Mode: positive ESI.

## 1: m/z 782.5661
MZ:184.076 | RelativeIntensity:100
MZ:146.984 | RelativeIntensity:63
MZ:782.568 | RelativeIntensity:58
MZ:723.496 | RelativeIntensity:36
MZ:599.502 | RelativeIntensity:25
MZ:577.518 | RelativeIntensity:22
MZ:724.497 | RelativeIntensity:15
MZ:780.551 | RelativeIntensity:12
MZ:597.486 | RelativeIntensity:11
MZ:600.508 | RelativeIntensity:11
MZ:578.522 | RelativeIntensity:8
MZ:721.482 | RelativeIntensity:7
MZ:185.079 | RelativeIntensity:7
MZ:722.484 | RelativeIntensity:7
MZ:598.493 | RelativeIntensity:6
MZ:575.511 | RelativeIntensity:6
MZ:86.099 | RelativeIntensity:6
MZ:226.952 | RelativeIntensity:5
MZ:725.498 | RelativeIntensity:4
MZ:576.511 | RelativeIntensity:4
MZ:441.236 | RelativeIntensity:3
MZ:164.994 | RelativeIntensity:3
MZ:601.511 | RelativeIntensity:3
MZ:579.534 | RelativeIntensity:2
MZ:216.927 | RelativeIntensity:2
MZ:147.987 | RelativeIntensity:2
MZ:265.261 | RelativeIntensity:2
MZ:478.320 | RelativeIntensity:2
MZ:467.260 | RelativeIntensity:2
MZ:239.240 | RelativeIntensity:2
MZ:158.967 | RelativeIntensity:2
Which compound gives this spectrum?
Precursor loses C3H9N to 723.496. Peaks explained: 723.496 C39H73NaO8P+, 146.984 C2H5NaO4P+. Best ion formula, uncertain: C42H82NNaO8P+. Confidence 0.64. Eluted at 586 s.

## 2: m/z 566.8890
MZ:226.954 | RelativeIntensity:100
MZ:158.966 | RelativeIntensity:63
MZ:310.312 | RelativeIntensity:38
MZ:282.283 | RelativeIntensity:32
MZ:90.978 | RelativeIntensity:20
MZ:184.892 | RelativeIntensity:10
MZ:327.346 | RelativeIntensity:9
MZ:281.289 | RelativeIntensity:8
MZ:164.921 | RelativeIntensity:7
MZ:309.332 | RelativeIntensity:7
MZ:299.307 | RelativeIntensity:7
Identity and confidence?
Probably not a sample metabolite as such: salt cluster ion, C8O8F12Na5+. Confidence 0.82. Eluted at 588 s.

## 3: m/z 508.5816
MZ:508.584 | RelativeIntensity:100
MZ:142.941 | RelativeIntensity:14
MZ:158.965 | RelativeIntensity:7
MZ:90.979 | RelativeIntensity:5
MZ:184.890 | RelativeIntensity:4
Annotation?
Best ion formula, uncertain: C35H74N+. A better scan would help confirm this. Eluted at 605 s.

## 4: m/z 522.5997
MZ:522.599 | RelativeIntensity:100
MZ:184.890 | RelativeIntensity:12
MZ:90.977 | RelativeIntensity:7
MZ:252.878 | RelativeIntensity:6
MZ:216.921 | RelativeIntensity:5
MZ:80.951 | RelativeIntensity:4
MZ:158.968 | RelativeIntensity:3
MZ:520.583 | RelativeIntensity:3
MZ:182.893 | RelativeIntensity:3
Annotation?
Reads as inorganic or metal-containing ion. Confidence 0.80. Eluted at 610 s.

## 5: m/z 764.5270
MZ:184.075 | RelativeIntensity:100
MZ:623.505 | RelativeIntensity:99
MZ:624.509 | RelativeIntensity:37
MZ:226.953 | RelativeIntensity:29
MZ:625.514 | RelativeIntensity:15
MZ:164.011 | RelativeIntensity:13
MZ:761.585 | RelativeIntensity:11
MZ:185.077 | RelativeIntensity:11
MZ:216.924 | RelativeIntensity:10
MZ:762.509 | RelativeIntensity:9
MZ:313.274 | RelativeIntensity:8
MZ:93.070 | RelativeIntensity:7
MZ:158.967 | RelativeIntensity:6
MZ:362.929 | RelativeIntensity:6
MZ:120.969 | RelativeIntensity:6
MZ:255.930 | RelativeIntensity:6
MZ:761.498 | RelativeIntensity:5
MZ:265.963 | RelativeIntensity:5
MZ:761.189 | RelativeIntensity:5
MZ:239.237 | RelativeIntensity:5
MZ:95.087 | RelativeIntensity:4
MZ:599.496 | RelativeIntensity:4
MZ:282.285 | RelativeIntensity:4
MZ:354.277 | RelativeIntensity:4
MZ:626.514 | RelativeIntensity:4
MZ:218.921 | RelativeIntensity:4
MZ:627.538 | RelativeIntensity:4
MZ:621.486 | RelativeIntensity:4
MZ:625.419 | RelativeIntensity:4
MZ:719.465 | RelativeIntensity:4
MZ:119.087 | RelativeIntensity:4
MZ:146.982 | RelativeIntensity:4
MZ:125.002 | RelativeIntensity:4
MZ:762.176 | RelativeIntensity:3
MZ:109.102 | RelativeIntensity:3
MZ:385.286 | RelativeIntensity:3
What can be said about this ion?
Composition C43H75NO8P+; not identified further. Eluted at 614 s.

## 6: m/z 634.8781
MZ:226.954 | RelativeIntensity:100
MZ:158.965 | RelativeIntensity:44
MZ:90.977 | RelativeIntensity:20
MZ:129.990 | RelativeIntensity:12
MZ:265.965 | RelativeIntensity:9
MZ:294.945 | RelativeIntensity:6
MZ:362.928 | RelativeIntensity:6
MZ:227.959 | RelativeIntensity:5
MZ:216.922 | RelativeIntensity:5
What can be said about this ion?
Reads as inorganic or metal-containing ion. Confidence 0.80. Eluted at 619 s.

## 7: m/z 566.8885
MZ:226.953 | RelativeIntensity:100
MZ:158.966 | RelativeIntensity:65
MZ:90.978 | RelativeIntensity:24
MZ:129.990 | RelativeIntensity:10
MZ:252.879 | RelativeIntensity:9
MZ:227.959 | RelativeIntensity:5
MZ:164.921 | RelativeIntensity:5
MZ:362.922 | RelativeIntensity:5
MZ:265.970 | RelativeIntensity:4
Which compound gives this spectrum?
Reads as inorganic or metal-containing ion. Confidence 0.80. Eluted at 620 s.

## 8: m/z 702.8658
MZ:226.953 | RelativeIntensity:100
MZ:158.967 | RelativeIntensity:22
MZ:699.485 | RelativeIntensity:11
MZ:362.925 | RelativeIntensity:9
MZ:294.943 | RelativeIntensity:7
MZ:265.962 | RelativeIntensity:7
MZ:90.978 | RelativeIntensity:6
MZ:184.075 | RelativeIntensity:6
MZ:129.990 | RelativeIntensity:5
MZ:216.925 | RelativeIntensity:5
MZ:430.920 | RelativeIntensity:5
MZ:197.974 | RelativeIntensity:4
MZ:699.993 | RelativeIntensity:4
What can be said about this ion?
Probably not a sample metabolite as such: salt cluster ion, C7H14O21P2Na9+. A better scan would help confirm this. Confidence 0.79. Eluted at 626 s.

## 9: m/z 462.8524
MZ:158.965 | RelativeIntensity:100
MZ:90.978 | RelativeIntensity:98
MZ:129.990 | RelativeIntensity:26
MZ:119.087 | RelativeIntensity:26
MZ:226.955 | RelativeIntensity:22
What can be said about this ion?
Reads as inorganic or metal-containing ion. Confidence 0.80. Eluted at 629 s.

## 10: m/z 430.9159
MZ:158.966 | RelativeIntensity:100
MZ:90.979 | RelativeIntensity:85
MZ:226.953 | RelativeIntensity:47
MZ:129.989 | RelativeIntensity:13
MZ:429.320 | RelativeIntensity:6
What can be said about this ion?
Probably not a sample metabolite as such: salt cluster ion, C6H6O12Na7+. Confidence 0.84. Eluted at 630 s.

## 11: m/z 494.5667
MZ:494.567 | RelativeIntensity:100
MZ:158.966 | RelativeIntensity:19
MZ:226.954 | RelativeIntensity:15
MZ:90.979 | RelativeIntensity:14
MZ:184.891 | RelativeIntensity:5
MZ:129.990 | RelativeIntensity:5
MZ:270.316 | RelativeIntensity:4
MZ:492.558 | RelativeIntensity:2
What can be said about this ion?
Reads as inorganic or metal-containing ion. A better scan would help confirm this. Confidence 0.76. Eluted at 635 s.

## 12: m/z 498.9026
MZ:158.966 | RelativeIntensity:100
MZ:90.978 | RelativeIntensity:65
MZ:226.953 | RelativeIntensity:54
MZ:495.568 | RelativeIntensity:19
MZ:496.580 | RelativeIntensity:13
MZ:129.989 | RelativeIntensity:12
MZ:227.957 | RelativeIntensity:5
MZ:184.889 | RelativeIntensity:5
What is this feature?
Probably not a sample metabolite as such: salt cluster ion, C7H3O10F6Na6+. Confidence 0.96. Eluted at 643 s.

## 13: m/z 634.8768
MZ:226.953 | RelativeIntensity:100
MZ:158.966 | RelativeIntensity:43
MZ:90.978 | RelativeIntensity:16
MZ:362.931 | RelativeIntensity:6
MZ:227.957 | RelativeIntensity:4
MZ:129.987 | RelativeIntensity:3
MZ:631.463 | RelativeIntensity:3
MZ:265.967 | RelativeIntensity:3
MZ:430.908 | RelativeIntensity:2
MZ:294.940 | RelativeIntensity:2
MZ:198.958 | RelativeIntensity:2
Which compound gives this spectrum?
Reads as inorganic or metal-containing ion. Confidence 0.80. Eluted at 648 s.

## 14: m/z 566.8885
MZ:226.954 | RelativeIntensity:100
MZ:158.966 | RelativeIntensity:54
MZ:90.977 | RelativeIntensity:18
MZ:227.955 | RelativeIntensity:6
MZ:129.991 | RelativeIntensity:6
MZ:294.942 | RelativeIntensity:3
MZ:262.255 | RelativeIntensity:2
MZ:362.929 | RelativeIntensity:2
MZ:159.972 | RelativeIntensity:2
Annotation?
Reads as inorganic or metal-containing ion. Confidence 0.80. Eluted at 654 s.

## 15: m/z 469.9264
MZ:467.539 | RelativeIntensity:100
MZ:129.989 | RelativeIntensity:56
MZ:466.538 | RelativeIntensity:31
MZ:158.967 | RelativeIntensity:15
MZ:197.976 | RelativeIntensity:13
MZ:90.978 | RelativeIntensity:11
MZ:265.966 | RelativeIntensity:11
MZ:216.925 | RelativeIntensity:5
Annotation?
Reads as inorganic or metal-containing ion. Confidence 0.80. Eluted at 656 s.

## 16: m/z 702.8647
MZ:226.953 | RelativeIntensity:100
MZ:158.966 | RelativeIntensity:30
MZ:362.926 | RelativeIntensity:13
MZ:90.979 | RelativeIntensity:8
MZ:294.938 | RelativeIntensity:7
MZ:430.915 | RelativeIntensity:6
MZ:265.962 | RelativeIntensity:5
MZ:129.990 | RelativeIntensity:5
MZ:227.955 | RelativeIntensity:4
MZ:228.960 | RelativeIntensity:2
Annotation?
Probably not a sample metabolite as such: salt cluster ion, C7H14O21P2Na9+. A better scan would help confirm this. Confidence 0.68. Eluted at 656 s.

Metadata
Source: Mus musculus
Acquired on: impact
Preparation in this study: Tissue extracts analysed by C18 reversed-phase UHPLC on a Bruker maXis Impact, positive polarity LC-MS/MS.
Treatment: Trichomonas colonization
Material: cervix
Method: C18 RP-UHPLC positive maXis Impact
MassIVE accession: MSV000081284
